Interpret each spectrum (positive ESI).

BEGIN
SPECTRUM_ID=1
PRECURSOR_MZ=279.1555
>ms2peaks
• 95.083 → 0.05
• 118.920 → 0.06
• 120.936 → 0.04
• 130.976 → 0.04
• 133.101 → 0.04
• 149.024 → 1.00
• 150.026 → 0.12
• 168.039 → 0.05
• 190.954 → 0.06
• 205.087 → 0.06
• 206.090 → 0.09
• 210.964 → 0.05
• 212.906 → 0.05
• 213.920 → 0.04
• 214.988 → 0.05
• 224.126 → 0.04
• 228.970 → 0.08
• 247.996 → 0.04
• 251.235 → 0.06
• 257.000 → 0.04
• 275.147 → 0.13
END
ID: Ion formula probably C14H24NaO4+. This scan alone may not settle the call. RT 365 s.

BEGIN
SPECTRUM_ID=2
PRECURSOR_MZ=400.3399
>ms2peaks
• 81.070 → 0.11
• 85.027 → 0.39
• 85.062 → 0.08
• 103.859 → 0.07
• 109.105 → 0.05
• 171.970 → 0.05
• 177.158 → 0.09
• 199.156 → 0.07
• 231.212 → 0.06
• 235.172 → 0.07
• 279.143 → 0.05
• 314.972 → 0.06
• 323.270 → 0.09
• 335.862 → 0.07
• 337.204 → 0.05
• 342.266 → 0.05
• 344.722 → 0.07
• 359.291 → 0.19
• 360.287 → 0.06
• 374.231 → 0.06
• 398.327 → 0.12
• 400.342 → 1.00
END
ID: Ion formula C23H46NO4+; adduct and structure open. This scan alone may not settle the call. RT 369 s.

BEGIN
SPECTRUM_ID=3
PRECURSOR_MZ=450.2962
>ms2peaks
• 76.992 → 0.09
• 86.093 → 0.06
• 95.088 → 0.10
• 98.982 → 0.06
• 109.101 → 0.06 "C8H13+"
• 155.008 → 0.08
• 173.023 → 0.07
• 216.068 → 0.09
• 277.151 → 0.07
• 278.286 → 0.21 "C19H36N+ (loss of C3H9O6P)"
• 282.277 → 0.14 "C18H36NO+ (loss of C4H9O5P)"
• 291.177 → 0.09
• 296.303 → 0.15
• 313.216 → 0.08
• 313.273 → 1.00 "C19H37O3+ (loss of C3H8NO3P)"
• 377.259 → 0.09
• 393.258 → 0.08
• 421.107 → 0.08
• 425.088 → 0.08
• 427.210 → 0.08
• 436.287 → 0.28
• 450.300 → 0.50 "C22H45NO6P+ (precursor)"
END
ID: A weak lead: LPE O-17:2, C22H44NO6P, [M+H]+. This scan alone may not settle the call. Confidence 0.68. RT 357 s.

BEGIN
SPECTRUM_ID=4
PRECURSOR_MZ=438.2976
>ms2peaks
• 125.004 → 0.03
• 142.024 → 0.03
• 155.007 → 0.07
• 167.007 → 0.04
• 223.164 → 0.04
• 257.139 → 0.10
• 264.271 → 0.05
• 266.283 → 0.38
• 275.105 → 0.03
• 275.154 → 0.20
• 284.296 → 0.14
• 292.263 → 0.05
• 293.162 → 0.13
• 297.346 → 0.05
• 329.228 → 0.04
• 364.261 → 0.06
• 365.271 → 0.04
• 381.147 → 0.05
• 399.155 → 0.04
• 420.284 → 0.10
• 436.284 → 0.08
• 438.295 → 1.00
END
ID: A weak lead: LPE O-16:1, C21H44NO6P, [M+H]+. RT 366 s.

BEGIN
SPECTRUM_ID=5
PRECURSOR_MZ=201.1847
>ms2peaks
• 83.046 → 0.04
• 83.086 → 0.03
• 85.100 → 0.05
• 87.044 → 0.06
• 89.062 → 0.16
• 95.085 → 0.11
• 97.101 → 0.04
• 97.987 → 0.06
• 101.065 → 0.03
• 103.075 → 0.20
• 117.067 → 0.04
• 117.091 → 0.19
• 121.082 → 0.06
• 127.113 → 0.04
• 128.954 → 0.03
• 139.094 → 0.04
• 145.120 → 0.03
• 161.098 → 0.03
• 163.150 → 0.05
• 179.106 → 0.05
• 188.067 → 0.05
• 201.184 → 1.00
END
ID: Ion C12H25O2+, likely [M+H]+ of C12H24O2; structure open. RT 366 s.

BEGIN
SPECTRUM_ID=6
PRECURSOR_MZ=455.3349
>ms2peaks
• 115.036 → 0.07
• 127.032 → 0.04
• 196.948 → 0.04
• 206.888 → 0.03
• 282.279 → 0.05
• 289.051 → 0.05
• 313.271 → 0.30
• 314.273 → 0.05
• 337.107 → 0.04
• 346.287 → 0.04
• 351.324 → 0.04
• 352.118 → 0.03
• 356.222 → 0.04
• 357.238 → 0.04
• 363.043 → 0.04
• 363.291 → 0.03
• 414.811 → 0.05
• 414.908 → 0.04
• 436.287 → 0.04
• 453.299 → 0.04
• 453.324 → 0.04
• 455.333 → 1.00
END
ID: Ion formula probably C24H48NaO6+. This scan alone may not settle the call. RT 385 s.

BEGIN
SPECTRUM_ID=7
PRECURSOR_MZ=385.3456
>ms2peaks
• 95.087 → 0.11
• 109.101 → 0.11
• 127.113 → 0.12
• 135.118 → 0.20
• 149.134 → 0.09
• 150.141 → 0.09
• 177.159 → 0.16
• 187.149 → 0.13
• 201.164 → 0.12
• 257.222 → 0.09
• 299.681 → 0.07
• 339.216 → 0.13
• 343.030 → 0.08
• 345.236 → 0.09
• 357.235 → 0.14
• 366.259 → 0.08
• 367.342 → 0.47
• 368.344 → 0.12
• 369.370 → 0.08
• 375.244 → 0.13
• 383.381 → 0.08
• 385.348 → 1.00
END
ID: By mass alone: 135.118 C10H15+, 127.113 C8H15O+. Formula: undetermined. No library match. RT 382 s.

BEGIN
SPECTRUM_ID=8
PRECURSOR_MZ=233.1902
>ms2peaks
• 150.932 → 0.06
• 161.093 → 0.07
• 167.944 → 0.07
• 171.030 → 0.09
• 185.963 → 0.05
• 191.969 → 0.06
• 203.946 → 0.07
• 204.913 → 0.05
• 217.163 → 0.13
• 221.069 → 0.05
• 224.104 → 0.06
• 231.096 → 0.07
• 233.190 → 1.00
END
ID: Ion formula probably C16H25O+. This scan alone may not settle the call. RT 377 s.

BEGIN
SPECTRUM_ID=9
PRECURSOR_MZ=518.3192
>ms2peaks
• 104.107 → 0.32 "C5H14NO+"
• 109.101 → 0.04 "C8H13+"
• 174.990 → 0.04
• 184.071 → 0.06
• 246.012 → 0.04
• 295.089 → 0.04
• 296.949 → 0.03
• 313.277 → 0.14
• 332.226 → 0.04
• 401.900 → 0.03
• 456.975 → 0.04
• 459.246 → 0.52 "C21H41NaO7P+ (loss of C3H9N)"
• 460.155 → 0.04
• 460.249 → 0.13
• 474.272 → 0.04
• 475.755 → 0.04
• 493.295 → 0.04
• 515.311 → 0.08
• 515.817 → 0.12
• 515.854 → 0.04
• 516.315 → 0.10
• 518.322 → 1.00
END
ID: Probably LPC 16:0, C24H50NO7P, as [M+Na]+. Confidence 0.73. RT 370 s.

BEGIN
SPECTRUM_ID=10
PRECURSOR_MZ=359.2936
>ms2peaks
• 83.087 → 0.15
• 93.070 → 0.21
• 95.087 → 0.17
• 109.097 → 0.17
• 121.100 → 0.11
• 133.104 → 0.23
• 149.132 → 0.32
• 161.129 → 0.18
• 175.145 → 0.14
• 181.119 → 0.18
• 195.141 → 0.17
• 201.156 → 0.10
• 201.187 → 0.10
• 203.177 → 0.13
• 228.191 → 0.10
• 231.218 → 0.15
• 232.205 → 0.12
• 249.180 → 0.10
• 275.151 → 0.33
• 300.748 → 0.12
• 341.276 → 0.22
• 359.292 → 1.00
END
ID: Ion formula probably C24H39O2+. Some main peaks are unassigned, so the spectrum may be mixed. RT 368 s.

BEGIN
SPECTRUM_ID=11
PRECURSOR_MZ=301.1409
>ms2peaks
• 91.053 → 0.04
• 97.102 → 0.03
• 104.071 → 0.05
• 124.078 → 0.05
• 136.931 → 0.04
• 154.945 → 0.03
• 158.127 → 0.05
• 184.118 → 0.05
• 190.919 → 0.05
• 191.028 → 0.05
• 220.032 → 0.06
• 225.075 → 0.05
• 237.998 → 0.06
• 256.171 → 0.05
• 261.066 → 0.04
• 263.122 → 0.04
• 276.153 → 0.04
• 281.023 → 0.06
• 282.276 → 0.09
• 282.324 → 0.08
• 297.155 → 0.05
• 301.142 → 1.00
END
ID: Ion formula probably C16H22NaO4+. This scan alone may not settle the call. RT 365 s.

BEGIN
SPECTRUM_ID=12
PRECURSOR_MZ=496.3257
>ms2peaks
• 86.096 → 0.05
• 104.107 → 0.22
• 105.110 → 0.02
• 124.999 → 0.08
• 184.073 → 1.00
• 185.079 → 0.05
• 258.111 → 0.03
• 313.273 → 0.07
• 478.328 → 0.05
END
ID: By mass alone: 104.107 C5H14NO+, 86.096 C5H12N+. Ranked ion formulas (unconfirmed): C25H47NNaO7+ 0.08. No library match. RT 372 s.

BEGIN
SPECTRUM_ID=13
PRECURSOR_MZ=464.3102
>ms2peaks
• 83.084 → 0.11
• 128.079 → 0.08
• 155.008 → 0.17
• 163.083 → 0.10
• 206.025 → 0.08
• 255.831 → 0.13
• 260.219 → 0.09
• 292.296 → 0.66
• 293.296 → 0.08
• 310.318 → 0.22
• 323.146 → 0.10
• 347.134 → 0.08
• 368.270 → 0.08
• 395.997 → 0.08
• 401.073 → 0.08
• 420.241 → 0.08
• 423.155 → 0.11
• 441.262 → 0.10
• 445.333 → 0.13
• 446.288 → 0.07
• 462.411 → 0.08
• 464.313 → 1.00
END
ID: Ion formula probably C23H47NO6P+. This scan alone may not settle the call. RT 377 s.

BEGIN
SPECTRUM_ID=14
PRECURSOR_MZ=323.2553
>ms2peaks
• 81.069 → 0.02 "C6H9+"
• 95.083 → 0.02
• 97.101 → 0.04 "C7H13+"
• 99.117 → 0.02 "C7H15+"
• 111.118 → 0.01 "C8H15+"
• 121.102 → 0.03 "C9H13+"
• 127.147 → 0.02
• 139.108 → 0.02
• 141.161 → 0.01
• 149.132 → 0.04 "C11H17+ (loss of C7H19NaO3)"
• 153.127 → 0.02 "C10H17O+ (loss of C8H19NaO2)"
• 171.135 → 0.02
• 181.159 → 0.02 "C12H21O+ (loss of C6H15NaO2)"
• 199.168 → 0.02 "C12H23O2+ (loss of C6H13NaO)"
• 213.180 → 0.02
• 247.242 → 0.05
• 265.254 → 0.12 "C18H33O+ (loss of H3NaO2)"
• 266.264 → 0.02
• 283.264 → 0.13 "C18H35O2+ (loss of HNaO)"
• 284.268 → 0.01
• 321.236 → 0.03
• 323.256 → 1.00 "C18H36NaO3+ (precursor)"
END
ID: Ion formula probably C18H36NaO3+. Confidence 0.85. RT 379 s.

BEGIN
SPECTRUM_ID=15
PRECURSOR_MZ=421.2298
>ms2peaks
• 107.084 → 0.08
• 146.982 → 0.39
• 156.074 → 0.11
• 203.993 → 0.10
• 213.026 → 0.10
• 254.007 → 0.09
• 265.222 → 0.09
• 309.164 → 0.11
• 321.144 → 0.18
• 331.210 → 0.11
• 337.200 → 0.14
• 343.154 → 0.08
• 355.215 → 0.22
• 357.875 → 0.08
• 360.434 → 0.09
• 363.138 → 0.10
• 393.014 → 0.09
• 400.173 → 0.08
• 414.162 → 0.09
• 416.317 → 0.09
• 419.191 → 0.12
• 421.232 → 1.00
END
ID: Ion formula C18H39NaO7P+; adduct and structure open. This scan alone may not settle the call. RT 358 s.

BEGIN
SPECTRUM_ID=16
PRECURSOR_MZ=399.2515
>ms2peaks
• 101.097 → 0.19 "C6H13O+"
• 124.996 → 0.10
• 125.995 → 0.08
• 143.009 → 0.07
• 199.073 → 0.47 "C6H16O5P+"
• 200.076 → 0.12
• 227.056 → 0.07
• 269.175 → 0.08 "C15H25O4+ (loss of C3H15O3P)"
• 298.242 → 0.07
• 299.160 → 1.00 "C12H28O6P+ (loss of C6H12O)"
• 300.165 → 0.33
• 301.237 → 0.09 "C17H33O4+ (loss of CH7O3P)"
• 326.984 → 0.13
• 351.186 → 0.07
• 356.282 → 0.09
• 357.235 → 0.08
• 363.124 → 0.09
• 378.334 → 0.08
• 383.187 → 0.09
• 393.230 → 0.09
• 397.250 → 0.08
• 399.251 → 0.60 "C18H40O7P+ (precursor)"
END
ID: [M+H]+ of C18H39O7P; a weak lead is Tri(butoxyethyl)phosphate, CCCCOCCOP(=O)(OCCOCCCC)OCCOCCCC or something close to it. Confidence 0.58. RT 356 s.
Ranked candidates for C18H39O7P [M+H]+: Tri(butoxyethyl)phosphate, CCCCOC(C)OP(=O)(OC(C)OCCCC)OC(C)OCCCC: 58%; tris[1-(2-methylpropoxy)ethyl] phosphate, CC(C)COC(C)OP(=O)(OC(C)OCC(C)C)OC(C)OCC(C)C: 7%; other: 35%

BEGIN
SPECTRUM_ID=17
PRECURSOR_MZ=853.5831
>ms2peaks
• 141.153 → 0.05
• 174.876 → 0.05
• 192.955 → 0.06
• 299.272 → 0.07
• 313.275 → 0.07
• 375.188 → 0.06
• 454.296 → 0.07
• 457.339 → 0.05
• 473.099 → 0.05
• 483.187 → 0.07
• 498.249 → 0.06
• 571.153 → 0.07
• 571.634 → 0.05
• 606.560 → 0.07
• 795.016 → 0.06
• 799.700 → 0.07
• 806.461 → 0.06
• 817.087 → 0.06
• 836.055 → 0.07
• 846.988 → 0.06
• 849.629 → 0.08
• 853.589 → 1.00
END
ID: Ion formula C42H86NaO15+; adduct and structure open. Another ion of the same compound would help confirm this. RT 357 s.

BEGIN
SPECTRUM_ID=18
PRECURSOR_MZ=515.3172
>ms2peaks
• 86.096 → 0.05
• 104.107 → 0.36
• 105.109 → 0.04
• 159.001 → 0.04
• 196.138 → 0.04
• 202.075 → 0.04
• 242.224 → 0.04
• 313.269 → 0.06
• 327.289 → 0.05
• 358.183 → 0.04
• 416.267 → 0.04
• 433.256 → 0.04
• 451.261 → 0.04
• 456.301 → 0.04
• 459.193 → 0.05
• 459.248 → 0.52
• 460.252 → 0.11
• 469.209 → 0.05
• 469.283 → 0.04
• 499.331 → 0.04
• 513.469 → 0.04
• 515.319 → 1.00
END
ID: By mass alone: 104.107 C5H14NO+, 86.096 C5H12N+. Formula: undetermined. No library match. RT 368 s.

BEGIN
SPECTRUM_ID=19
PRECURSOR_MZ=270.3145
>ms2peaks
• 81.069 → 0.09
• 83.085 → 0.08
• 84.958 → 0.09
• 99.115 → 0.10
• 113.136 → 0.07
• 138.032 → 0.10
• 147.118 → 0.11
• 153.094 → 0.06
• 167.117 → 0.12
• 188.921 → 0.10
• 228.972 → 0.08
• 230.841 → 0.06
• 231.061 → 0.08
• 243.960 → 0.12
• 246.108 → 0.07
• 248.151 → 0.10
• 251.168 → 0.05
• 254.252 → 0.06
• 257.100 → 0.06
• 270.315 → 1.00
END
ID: Ion formula probably C18H40N+. This scan alone may not settle the call. RT 394 s.

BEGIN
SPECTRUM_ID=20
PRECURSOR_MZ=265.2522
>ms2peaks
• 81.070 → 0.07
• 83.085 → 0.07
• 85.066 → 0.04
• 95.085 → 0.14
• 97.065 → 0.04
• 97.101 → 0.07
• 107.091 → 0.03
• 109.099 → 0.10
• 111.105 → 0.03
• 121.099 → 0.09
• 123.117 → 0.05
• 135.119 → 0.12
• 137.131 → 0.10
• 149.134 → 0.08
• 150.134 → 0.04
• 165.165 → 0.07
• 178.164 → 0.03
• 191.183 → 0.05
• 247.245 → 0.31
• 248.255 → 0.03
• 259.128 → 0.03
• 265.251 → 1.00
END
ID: Ion formula C18H33O+; adduct and structure open. This scan alone may not settle the call. RT 379 s.

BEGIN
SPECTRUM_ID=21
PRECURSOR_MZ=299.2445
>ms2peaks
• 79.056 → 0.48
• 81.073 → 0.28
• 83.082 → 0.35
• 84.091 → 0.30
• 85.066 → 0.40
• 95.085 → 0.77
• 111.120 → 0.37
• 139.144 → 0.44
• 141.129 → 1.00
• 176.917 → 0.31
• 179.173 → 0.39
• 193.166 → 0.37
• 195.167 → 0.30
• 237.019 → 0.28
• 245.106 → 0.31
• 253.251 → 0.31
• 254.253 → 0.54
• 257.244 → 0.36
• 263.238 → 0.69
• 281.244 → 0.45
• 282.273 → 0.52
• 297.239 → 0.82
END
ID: Formula: undetermined. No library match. RT 391 s.

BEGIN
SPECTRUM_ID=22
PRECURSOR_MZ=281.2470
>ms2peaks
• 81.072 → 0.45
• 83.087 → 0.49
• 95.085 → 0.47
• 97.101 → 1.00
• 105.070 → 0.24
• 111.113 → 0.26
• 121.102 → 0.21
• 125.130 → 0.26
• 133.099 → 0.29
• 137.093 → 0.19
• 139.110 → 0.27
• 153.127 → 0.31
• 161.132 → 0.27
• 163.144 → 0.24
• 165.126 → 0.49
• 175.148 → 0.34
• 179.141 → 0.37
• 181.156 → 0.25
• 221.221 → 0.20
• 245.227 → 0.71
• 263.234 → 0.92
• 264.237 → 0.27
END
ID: Ion formula C18H33O2+; adduct and structure open. This scan alone may not settle the call. RT 358 s.

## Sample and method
Sample origin: Homo sapiens
Instrument: impact
Sample metadata: method: C18 reverse phase, ESI positive, Maxis Impact HD; clinical group: healthy; extract: ethanol-water (9:1); material: feces; time: day 24
Dataset: Malawi Legume Study
Keywords: Stool, metabolomics
